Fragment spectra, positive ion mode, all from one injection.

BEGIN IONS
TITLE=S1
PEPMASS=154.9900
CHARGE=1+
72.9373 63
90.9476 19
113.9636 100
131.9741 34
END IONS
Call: Likely inorganic or metal-containing ion. Retention 376 s.

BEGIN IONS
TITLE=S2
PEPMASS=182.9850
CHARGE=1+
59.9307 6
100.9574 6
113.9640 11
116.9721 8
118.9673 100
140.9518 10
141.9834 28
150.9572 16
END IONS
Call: Likely inorganic or metal-containing ion. Retention 378 s.

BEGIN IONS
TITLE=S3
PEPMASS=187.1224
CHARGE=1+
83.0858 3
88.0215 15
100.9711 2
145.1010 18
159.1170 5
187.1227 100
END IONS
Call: Best ion formula, uncertain: C12H15N2+. Retention 387 s.

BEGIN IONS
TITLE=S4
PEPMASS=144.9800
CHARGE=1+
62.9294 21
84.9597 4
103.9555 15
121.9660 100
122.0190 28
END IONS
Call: Likely inorganic or metal-containing ion. Retention 389 s.

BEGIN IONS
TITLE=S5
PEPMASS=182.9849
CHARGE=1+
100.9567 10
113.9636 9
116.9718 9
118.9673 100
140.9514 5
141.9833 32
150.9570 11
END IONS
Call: Likely inorganic or metal-containing ion. Retention 390 s.

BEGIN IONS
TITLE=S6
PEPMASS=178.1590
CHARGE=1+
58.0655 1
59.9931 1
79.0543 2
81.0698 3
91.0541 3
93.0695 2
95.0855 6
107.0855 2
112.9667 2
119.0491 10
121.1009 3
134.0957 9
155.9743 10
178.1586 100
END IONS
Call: Best ion formula, uncertain: C12H20N+. Retention 390 s.
Assigned peaks: 58.0655 C3H8N+ (loss of C9H12); 79.0543 C6H7+ (loss of C6H13N); 81.0698 C6H9+ (loss of C6H11N); 91.0541 C7H7+ (loss of C5H13N); 93.0695 C7H9+ (loss of C5H11N); 95.0855 C7H11+ (loss of C5H9N); 107.0855 C8H11+ (loss of C4H9N); 121.1009 C9H13+ (loss of C3H7N); 134.0957 C9H12N+ (loss of C3H8); 178.1586 C12H20N+ precursor

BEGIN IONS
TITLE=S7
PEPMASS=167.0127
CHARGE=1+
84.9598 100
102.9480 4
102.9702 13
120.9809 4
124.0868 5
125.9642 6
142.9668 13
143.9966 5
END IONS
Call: Likely inorganic or metal-containing ion. Retention 391 s.

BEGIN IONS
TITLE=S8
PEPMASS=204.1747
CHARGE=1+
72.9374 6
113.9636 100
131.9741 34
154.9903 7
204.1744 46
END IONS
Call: Ion formula C14H22N+; adduct and structure open. This ion alone may not settle the call. Much of the strong signal is not assigned to this ion. Retention 392 s.

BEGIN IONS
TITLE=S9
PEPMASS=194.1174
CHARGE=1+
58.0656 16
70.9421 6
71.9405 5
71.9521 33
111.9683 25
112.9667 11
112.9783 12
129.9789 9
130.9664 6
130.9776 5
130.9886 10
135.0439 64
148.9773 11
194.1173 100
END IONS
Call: Ion C11H16NO2+, likely [M]+ of C11H16NO2; structure open. Retention 394 s.

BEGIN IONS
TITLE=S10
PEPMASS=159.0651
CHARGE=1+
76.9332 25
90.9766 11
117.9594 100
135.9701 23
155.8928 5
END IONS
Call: Likely inorganic or metal-containing ion. Retention 394 s.

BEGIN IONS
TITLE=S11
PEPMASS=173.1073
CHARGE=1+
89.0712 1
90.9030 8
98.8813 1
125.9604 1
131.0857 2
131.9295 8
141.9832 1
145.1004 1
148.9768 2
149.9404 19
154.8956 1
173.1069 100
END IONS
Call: Likely inorganic or metal-containing ion. A better scan would help confirm this. Retention 395 s.

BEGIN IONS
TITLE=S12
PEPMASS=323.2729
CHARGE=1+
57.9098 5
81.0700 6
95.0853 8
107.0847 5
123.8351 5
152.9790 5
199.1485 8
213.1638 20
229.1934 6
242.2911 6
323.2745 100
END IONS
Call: Best ion formula, uncertain: C24H35+. Retention 395 s.
Assigned peaks: 81.0700 C6H9+; 95.0853 C7H11+; 107.0847 C8H11+; 199.1485 C15H19+ (loss of C9H16); 213.1638 C16H21+ (loss of C8H14); 323.2745 C24H35+ precursor

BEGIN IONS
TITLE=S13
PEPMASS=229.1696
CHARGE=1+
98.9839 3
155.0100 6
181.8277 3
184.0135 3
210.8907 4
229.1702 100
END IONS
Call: Best ion formula, uncertain: C15H21N2+. A better scan would help confirm this. Retention 396 s.

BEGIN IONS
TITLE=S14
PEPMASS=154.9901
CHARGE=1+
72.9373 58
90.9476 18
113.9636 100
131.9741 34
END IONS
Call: Likely inorganic or metal-containing ion. Retention 400 s.

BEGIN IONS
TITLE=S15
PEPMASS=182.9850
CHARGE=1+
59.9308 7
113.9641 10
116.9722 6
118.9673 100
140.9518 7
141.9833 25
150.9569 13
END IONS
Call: Likely inorganic or metal-containing ion. Retention 400 s.

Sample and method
Sample origin: Rattus
Acquired on: Q Exactive
Preparation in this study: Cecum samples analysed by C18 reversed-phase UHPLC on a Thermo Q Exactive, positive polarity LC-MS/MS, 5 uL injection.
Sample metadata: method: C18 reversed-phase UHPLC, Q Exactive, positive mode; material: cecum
Data set: SEED - Rat Cecum
Accession: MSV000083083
